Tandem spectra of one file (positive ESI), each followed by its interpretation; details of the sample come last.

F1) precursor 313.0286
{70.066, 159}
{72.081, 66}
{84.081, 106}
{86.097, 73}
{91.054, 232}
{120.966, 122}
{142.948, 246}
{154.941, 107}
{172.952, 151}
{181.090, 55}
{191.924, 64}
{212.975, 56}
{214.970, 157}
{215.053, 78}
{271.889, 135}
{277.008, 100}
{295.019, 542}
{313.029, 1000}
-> Mass differences fit H2O to 295.019, 2 H2O to 277.008, H3PO4 to 215.053. By mass alone: 91.054 C7H7+, 86.097 C5H12N+, 84.081 C5H10N+, 72.081 C4H10N+, 70.066 C4H8N+. Commonly read as 91.054 (benzyl or tropylium), 84.081 (lysine or pipecolate immonium), 70.066 (proline immonium), though other structures fit. Retention time: 38 s.

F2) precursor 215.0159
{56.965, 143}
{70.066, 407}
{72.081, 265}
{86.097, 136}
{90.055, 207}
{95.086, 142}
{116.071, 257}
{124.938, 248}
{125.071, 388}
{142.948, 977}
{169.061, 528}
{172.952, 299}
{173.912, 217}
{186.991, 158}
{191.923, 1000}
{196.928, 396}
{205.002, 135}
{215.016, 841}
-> Unassigned. Retention time: 39 s.

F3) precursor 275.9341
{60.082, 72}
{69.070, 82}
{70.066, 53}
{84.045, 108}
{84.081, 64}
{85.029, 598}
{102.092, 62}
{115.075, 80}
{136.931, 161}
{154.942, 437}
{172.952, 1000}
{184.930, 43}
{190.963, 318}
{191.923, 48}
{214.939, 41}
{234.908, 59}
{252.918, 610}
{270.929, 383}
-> By mass alone: 70.066 C4H8N+, 69.070 C5H9+, 60.082 C3H10N+. Retention time: 40 s.

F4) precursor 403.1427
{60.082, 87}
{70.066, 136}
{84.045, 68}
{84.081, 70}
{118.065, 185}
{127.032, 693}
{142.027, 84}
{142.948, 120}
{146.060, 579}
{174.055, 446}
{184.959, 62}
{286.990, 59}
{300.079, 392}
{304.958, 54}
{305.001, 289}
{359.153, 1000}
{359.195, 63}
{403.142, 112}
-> By mass alone: 118.065 C8H8N+, 84.081 C5H10N+, 84.045 C4H6NO+, 70.066 C4H8N+, 60.082 C3H10N+. Retention time: 40 s.

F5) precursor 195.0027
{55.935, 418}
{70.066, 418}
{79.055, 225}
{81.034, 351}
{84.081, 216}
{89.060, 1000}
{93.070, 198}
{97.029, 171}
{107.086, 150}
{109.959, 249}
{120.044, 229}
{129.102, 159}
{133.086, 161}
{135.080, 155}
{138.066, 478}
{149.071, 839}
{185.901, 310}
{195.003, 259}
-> Unknown. Retention time: 41 s.

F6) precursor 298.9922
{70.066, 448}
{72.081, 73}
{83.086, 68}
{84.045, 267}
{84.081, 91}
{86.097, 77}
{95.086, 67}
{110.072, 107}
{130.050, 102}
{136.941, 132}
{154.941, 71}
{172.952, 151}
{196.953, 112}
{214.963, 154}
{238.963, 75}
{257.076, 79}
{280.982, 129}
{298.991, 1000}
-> Mass differences fit C6H10O5 to 136.941. By mass alone: 95.086 C7H11+, 86.097 C5H12N+, 84.081 C5H10N+, 84.045 C4H6NO+, 83.086 C6H11+, 72.081 C4H10N+, 70.066 C4H8N+. Commonly read as 86.097 (leucine or isoleucine immonium), 84.081 (lysine or pipecolate immonium), 84.045 (glutamate or glutamine fragment), though other structures fit. Retention time: 41 s.

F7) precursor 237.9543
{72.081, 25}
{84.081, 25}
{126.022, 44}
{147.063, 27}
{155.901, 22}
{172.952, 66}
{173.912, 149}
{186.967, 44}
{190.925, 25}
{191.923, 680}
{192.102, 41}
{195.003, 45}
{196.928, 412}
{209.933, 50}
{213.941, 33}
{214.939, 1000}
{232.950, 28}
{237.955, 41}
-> Likely inorganic or metal-containing ion. Confidence 0.80. Retention time: 42 s.

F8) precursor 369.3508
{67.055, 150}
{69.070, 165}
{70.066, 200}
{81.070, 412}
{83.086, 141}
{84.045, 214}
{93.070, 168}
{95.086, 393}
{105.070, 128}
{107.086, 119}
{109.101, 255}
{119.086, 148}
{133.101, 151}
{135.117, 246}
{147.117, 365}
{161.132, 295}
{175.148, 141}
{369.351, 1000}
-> By mass alone: 161.132 C12H17+, 147.117 C11H15+, 135.117 C10H15+, 133.101 C10H13+, 119.086 C9H11+, 109.101 C8H13+, 107.086 C8H11+, 105.070 C8H9+, 95.086 C7H11+, 93.070 C7H9+, 84.045 C4H6NO+, 83.086 C6H11+, 81.070 C6H9+, 70.066 C4H8N+, 69.070 C5H9+, 67.055 C5H7+. Commonly read as 84.045 (glutamate or glutamine fragment), 70.066 (proline immonium), though other structures fit. Retention time: 44 s.

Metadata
Organism: Golden Syrian hamster
Acquired on: Q Exactive Plus
This injection: treatment: antibiotics; method: C8 column, positive mode, Q Exactive Plus; health: infected with Leishmania donovani; material: spleen
Data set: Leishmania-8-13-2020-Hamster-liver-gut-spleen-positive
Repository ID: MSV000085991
